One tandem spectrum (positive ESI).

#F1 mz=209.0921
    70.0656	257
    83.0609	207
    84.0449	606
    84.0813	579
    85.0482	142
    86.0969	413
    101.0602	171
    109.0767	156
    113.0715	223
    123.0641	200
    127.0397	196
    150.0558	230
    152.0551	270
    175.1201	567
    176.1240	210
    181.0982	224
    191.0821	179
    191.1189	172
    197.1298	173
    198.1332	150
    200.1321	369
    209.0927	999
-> Likely formula C10H12N2O3 ([M+H]+, ion C10H13N2O3+). CE 30.
Assigned peaks: 70.0656 C4H8N+ | 83.0609 C4H7N2+ | 84.0449 C4H6NO+ | 84.0813 C5H10N+ | 101.0602 C5H9O2+ | 109.0767 C6H9N2+ | 113.0715 C5H9N2O+ loss of C5H4O2 | 127.0397 C6H7O3+ loss of C4H6N2 | 150.0558 C8H8NO2+ loss of C2H5NO | 181.0982 C9H13N2O2+ loss of CO | 191.0821 C10H11N2O2+ loss of H2O | 209.0927 C10H13N2O3+ precursor

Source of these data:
Acquired on: Thermo Orbitrap Exploris 480
Study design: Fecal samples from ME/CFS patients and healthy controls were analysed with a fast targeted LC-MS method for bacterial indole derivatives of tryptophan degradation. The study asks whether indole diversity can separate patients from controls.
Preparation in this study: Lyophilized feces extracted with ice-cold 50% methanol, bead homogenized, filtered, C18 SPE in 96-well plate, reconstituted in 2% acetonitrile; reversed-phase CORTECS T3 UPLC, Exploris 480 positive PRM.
Run details: material: feces; clinical group: healthy control; extract: 50% methanol, C18 solid phase extraction; condition: Control
Title: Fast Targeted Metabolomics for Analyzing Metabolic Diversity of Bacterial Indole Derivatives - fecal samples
